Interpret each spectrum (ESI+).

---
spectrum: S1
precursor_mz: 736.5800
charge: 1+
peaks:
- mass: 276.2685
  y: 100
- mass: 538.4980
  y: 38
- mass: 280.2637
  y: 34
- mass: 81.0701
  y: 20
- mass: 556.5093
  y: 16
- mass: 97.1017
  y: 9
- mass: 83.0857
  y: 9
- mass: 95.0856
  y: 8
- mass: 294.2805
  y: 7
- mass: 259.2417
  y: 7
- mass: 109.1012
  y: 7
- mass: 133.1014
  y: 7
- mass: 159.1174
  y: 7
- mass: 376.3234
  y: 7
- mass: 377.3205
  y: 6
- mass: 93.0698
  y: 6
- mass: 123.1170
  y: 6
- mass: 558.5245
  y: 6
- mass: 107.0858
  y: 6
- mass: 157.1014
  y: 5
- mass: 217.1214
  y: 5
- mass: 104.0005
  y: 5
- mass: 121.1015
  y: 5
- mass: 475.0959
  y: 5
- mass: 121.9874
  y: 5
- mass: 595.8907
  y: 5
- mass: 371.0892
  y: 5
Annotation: By mass alone: 159.1174 C12H15+, 157.1014 C12H13+, 133.1014 C10H13+, 123.1170 C9H15+, 109.1012 C8H13+, 107.0858 C8H11+, 97.1017 C7H13+, 95.0856 C7H11+, 93.0698 C7H9+, 83.0857 C6H11+, 81.0701 C6H9+. Formula: undetermined. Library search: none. Eluted at 20.9 min.

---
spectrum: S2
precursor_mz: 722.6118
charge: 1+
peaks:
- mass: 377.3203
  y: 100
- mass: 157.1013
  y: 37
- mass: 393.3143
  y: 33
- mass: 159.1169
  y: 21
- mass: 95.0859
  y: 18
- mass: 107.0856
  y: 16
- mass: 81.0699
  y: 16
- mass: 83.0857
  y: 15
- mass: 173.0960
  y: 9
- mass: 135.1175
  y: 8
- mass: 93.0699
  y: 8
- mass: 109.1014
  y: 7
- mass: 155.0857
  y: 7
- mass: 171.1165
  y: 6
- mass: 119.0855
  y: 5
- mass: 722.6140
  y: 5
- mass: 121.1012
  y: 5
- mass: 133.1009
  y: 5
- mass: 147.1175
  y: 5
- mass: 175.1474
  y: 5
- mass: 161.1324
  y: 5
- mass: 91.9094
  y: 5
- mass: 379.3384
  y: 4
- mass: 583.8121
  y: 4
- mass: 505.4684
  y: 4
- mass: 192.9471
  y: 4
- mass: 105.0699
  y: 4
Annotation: Best ion formula, uncertain: C47H80NO4+. Confidence 0.76. Eluted at 21.0 min.
Peak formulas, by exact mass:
  722.6140 C47H80NO4+ (precursor)
  393.3143 C28H41O+
  377.3203 C28H41+
  175.1474 C13H19+
  173.0960 C12H13O+
  171.1165 C13H15+
  161.1324 C12H17+
  159.1169 C12H15+
  157.1013 C12H13+
  155.0857 C12H11+
  147.1175 C11H15+
  135.1175 C10H15+
  133.1009 C10H13+
  121.1012 C9H13+
  119.0855 C9H11+
  109.1014 C8H13+
  107.0856 C8H11+
  105.0699 C8H9+
  95.0859 C7H11+
  93.0699 C7H9+
  83.0857 C6H11+
  81.0699 C6H9+

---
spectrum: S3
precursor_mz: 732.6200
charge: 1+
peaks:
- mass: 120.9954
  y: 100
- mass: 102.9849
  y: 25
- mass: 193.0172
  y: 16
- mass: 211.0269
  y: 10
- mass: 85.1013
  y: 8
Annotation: Best ion formula, uncertain: C42H86NO6S+. Confidence 0.68. Eluted at 21.0 min.
Ranked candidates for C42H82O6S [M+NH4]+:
  octadecyl 3-(3-octadecoxy-3-oxopropyl)sulfonylpropanoate, CCCCCCCCCCCCCCCCCCOC(=O)CCS(=O)(=O)CCC(=O)OCCCCCCCCCCCCCCCCCC (15%)
  other (85%)
Peak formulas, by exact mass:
  211.0269 C6H11O6S+
  193.0172 C6H9O5S+
  120.9954 C3H5O3S+
  102.9849 C3H3O2S+
  85.1013 C6H13+

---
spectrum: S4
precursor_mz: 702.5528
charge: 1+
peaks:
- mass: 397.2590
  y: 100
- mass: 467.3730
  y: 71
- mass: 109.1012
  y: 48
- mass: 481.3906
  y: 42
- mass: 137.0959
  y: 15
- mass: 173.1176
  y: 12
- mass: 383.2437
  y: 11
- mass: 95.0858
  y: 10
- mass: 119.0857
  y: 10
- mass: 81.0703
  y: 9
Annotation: Likely formula C39H72O9 ([M+NH4]+, ion C39H76NO9+). Confidence 0.92. Eluted at 21.0 min.
Peak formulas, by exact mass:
  481.3906 C29H53O5+
  467.3730 C28H51O5+
  383.2437 C21H35O6+
  173.1176 C9H17O3+
  137.0959 C9H13O+
  119.0857 C9H11+
  109.1012 C8H13+
  95.0858 C7H11+
  81.0703 C6H9+

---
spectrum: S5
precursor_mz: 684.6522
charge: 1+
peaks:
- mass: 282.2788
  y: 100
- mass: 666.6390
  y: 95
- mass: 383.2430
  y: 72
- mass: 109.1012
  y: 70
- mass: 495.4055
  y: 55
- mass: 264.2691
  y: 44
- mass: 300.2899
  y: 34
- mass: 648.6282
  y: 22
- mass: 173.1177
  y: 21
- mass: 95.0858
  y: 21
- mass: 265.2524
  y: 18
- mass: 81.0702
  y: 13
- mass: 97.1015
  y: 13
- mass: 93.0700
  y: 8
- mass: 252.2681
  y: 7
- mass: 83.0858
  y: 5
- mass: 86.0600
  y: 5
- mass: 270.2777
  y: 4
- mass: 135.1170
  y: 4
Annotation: Likely formula C42H85NO5 ([M+H]+, ion C42H86NO5+). Confidence 0.98. Eluted at 21.1 min.
Peak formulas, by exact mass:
  666.6390 C42H84NO4+ (loss of H2O)
  648.6282 C42H82NO3+ (loss of 2 H2O)
  300.2899 C18H38NO2+
  282.2788 C18H36NO+
  265.2524 C18H33O+
  264.2691 C18H34N+
  252.2681 C17H34N+
  173.1177 C9H17O3+
  135.1170 C10H15+
  109.1012 C8H13+
  97.1015 C7H13+
  95.0858 C7H11+
  93.0700 C7H9+
  86.0600 C4H8NO+
  83.0858 C6H11+
  81.0702 C6H9+

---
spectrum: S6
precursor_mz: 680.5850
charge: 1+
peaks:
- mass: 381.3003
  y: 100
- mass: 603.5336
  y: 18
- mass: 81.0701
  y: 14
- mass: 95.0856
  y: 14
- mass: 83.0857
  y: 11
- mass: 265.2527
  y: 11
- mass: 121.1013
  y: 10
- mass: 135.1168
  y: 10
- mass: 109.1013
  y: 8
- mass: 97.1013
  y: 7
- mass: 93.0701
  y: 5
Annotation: Likely formula C41H74O6 ([M+NH4]+, ion C41H78NO6+). Likely class: Glycerolipids. Confidence 1.00. Eluted at 21.1 min.
Peak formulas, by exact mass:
  603.5336 C39H71O4+ (loss of C2H7NO2)
  381.3003 C23H41O4+
  265.2527 C18H33O+
  135.1168 C10H15+
  121.1013 C9H13+
  109.1013 C8H13+
  97.1013 C7H13+
  95.0856 C7H11+
  93.0701 C7H9+
  83.0857 C6H11+
  81.0701 C6H9+

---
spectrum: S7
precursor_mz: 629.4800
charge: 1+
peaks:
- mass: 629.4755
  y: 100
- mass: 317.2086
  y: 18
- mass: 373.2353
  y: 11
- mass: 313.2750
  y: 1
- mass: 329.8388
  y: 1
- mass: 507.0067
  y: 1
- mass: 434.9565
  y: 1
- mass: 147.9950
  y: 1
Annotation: Best ion formula, uncertain: C37H66NaO6+. Eluted at 21.1 min.
Peak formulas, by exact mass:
  629.4755 C37H66NaO6+ (precursor)
  373.2353 C21H34NaO4+
  317.2086 C18H30NaO3+
  313.2750 C19H37O3+

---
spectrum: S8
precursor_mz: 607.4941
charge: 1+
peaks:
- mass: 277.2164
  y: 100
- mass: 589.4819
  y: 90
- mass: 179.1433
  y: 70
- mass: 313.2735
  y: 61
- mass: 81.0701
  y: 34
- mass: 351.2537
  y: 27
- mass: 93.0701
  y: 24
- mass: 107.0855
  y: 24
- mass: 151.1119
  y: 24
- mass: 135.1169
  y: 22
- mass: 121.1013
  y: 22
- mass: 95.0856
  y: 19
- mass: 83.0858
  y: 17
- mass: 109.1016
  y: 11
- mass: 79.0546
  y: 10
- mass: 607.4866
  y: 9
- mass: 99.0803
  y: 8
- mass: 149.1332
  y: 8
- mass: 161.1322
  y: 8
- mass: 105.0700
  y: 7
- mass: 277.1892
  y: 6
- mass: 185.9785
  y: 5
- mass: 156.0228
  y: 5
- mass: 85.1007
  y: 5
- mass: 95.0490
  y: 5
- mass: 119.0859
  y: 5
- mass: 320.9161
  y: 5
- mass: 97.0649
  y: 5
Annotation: Best ion formula, uncertain: C37H67O6+. Eluted at 21.1 min.
Peak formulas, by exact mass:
  607.4866 C37H67O6+ (precursor)
  589.4819 C37H65O5+ (loss of H2O)
  351.2537 C21H35O4+
  313.2735 C19H37O3+
  277.2164 C18H29O2+
  179.1433 C12H19O+
  161.1322 C12H17+
  151.1119 C10H15O+
  149.1332 C11H17+
  135.1169 C10H15+
  121.1013 C9H13+
  119.0859 C9H11+
  109.1016 C8H13+
  107.0855 C8H11+
  105.0700 C8H9+
  99.0803 C6H11O+
  97.0649 C6H9O+
  95.0856 C7H11+
  95.0490 C6H7O+
  93.0701 C7H9+
  85.1007 C6H13+
  83.0858 C6H11+
  81.0701 C6H9+
  79.0546 C6H7+

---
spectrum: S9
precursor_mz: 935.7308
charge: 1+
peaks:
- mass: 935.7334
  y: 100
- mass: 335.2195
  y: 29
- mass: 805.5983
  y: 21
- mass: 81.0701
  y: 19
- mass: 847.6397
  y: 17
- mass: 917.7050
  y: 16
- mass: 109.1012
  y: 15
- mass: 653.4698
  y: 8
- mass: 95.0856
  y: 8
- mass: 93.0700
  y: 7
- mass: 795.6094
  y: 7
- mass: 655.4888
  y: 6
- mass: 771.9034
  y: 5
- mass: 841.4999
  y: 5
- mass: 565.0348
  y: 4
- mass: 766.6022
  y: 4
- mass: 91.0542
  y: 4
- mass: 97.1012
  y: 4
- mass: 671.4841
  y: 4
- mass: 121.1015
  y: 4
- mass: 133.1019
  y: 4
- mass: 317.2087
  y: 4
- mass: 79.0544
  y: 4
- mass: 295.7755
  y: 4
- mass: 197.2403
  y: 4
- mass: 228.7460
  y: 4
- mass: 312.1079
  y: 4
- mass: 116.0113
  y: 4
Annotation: Best ion formula, uncertain: C57H100NaO8+. Eluted at 21.1 min.
Peak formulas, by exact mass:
  935.7334 C57H100NaO8+ (precursor)
  847.6397 C52H88NaO7+ (loss of C5H12O)
  805.5983 C49H82NaO7+
  795.6094 C48H84NaO7+
  671.4841 C39H68NaO7+
  655.4888 C39H68NaO6+
  335.2195 C18H32NaO4+
  317.2087 C18H30NaO3+
  133.1019 C10H13+
  121.1015 C9H13+
  109.1012 C8H13+
  97.1012 C7H13+
  95.0856 C7H11+
  93.0700 C7H9+
  91.0542 C7H7+
  81.0701 C6H9+
  79.0544 C6H7+

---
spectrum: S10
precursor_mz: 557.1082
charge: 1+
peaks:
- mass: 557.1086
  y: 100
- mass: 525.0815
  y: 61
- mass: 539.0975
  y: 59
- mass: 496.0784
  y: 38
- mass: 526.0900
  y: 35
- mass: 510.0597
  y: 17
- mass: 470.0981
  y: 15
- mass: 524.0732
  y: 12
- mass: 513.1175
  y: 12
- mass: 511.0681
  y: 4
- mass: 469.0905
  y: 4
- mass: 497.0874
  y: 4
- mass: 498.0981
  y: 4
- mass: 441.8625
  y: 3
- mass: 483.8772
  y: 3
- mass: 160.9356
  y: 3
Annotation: Likely formula C30H20O11 ([M+H]+, ion C30H21O11+). Confidence 0.70. Eluted at 21.1 min.
Peak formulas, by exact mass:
  557.1086 C30H21O11+ (precursor)
  539.0975 C30H19O10+ (loss of H2O)
  526.0900 C29H18O10+•
  525.0815 C29H17O10+ (loss of CH4O)
  524.0732 C29H16O10+•
  513.1175 C29H21O9+ (loss of CO2)
  511.0681 C28H15O10+ (loss of C2H6O)
  497.0874 C28H17O9+ (loss of C2H4O2)
  496.0784 C28H16O9+•
  470.0981 C27H18O8+•
  469.0905 C27H17O8+ (loss of C3H4O3)

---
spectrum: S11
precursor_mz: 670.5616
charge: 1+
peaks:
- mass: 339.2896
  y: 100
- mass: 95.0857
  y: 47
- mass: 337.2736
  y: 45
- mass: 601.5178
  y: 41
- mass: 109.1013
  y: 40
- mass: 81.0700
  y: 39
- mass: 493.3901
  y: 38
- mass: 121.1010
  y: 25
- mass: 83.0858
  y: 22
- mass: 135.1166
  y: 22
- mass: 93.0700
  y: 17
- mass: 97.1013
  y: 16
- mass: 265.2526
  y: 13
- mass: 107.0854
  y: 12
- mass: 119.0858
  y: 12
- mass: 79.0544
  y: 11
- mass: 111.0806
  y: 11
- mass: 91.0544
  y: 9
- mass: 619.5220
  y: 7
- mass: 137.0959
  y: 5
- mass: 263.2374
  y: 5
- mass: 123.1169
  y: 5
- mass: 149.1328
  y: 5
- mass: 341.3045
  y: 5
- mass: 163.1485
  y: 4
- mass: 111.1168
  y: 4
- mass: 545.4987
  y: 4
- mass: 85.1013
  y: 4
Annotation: Best ion formula, uncertain: C39H76NO7+. Eluted at 21.2 min.
Peak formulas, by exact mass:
  341.3045 C21H41O3+
  339.2896 C21H39O3+
  337.2736 C21H37O3+
  265.2526 C18H33O+
  263.2374 C18H31O+
  163.1485 C12H19+
  149.1328 C11H17+
  137.0959 C9H13O+
  135.1166 C10H15+
  123.1169 C9H15+
  121.1010 C9H13+
  119.0858 C9H11+
  111.1168 C8H15+
  111.0806 C7H11O+
  109.1013 C8H13+
  107.0854 C8H11+
  97.1013 C7H13+
  95.0857 C7H11+
  93.0700 C7H9+
  91.0544 C7H7+
  85.1013 C6H13+
  83.0858 C6H11+
  81.0700 C6H9+
  79.0544 C6H7+

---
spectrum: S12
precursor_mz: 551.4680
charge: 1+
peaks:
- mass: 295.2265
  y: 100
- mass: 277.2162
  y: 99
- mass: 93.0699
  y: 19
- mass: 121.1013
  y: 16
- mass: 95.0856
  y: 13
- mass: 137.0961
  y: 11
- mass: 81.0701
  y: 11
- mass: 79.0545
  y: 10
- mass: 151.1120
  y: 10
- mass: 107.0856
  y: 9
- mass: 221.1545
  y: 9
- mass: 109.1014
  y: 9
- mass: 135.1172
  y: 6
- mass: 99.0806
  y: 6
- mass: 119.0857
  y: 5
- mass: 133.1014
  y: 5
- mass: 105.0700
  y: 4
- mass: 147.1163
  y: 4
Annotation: Best ion formula, uncertain: C34H63O5+. Confidence 0.52. Eluted at 21.2 min.
Peak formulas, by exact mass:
  295.2265 C18H31O3+
  277.2162 C18H29O2+
  221.1545 C14H21O2+
  151.1120 C10H15O+
  147.1163 C11H15+
  137.0961 C9H13O+
  135.1172 C10H15+
  133.1014 C10H13+
  121.1013 C9H13+
  119.0857 C9H11+
  109.1014 C8H13+
  107.0856 C8H11+
  105.0700 C8H9+
  99.0806 C6H11O+
  95.0856 C7H11+
  93.0699 C7H9+
  81.0701 C6H9+
  79.0545 C6H7+

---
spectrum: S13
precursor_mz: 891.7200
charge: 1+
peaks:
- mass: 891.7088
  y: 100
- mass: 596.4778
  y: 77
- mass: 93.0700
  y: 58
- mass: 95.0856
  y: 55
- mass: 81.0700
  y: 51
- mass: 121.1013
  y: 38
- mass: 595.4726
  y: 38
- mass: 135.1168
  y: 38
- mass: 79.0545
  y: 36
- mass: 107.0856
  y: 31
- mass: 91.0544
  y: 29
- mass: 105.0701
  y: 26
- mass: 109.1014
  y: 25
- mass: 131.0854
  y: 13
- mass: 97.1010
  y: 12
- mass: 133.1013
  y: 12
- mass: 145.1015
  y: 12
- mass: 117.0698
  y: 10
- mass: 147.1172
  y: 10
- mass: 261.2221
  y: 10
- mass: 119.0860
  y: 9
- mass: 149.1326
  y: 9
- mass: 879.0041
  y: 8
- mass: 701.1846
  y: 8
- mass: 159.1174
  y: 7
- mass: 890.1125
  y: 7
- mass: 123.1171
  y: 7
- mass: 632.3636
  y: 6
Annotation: By mass alone: 159.1174 C12H15+, 149.1326 C11H17+, 147.1172 C11H15+, 145.1015 C11H13+, 135.1168 C10H15+, 133.1013 C10H13+, 131.0854 C10H11+, 123.1171 C9H15+, 121.1013 C9H13+, 119.0860 C9H11+, 117.0698 C9H9+, 109.1014 C8H13+, 107.0856 C8H11+, 105.0701 C8H9+, 97.1010 C7H13+, 95.0856 C7H11+, 93.0700 C7H9+, 91.0544 C7H7+, 81.0700 C6H9+, 79.0545 C6H7+. Formula: undetermined. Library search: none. Eluted at 21.2 min.

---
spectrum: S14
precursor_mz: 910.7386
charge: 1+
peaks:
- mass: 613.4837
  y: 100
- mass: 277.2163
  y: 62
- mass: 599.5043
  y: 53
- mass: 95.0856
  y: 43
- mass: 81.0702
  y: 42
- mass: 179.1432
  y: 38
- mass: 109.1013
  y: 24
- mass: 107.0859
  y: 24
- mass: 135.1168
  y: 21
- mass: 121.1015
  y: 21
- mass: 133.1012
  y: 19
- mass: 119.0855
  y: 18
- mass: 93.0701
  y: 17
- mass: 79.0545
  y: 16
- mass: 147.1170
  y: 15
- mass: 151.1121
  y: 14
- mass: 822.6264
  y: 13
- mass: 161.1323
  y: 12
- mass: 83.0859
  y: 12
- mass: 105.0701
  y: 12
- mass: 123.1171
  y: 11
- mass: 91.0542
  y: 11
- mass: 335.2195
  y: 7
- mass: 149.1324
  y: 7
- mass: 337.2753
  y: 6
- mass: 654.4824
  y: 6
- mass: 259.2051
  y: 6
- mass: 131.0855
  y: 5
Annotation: By mass alone: 161.1323 C12H17+, 151.1121 C10H15O+, 149.1324 C11H17+, 147.1170 C11H15+, 135.1168 C10H15+, 133.1012 C10H13+, 131.0855 C10H11+, 123.1171 C9H15+, 121.1015 C9H13+, 119.0855 C9H11+, 109.1013 C8H13+, 107.0859 C8H11+, 105.0701 C8H9+, 95.0856 C7H11+, 93.0701 C7H9+, 91.0542 C7H7+, 83.0859 C6H11+, 81.0702 C6H9+, 79.0545 C6H7+. Formula: undetermined. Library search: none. Eluted at 21.2 min.

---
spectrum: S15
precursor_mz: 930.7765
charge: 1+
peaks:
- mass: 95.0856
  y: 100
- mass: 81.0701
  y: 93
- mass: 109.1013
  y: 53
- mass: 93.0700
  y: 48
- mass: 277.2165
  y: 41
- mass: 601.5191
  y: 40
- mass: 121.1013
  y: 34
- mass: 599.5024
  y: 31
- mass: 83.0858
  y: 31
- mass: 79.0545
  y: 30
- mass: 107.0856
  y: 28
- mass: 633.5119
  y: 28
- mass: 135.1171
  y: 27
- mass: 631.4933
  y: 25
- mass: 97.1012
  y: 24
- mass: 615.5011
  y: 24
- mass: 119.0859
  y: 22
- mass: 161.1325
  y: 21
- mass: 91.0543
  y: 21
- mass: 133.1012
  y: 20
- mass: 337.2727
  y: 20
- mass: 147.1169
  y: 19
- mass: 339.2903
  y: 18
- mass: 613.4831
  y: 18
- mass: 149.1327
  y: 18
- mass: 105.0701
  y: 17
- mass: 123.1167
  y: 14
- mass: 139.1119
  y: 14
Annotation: Best ion formula, uncertain: C57H104NO8+. Eluted at 21.2 min.
Peak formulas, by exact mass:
  633.5119 C39H69O6+
  631.4933 C39H67O6+
  615.5011 C39H67O5+
  613.4831 C39H65O5+
  601.5191 C39H69O4+
  599.5024 C39H67O4+
  339.2903 C21H39O3+
  337.2727 C21H37O3+
  277.2165 C18H29O2+
  161.1325 C12H17+
  149.1327 C11H17+
  147.1169 C11H15+
  139.1119 C9H15O+
  135.1171 C10H15+
  133.1012 C10H13+
  123.1167 C9H15+
  121.1013 C9H13+
  119.0859 C9H11+
  109.1013 C8H13+
  107.0856 C8H11+
  105.0701 C8H9+
  97.1012 C7H13+
  95.0856 C7H11+
  93.0700 C7H9+
  91.0543 C7H7+
  83.0858 C6H11+
  81.0701 C6H9+
  79.0545 C6H7+

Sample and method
Organism: Fusarium culmorum
Acquired on: Q-Exactive
Preparation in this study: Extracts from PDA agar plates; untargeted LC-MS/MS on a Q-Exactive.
Medium: PDA agar
Treatment: monoculture
Project: Fusarium - Serratia Interaction
Accession: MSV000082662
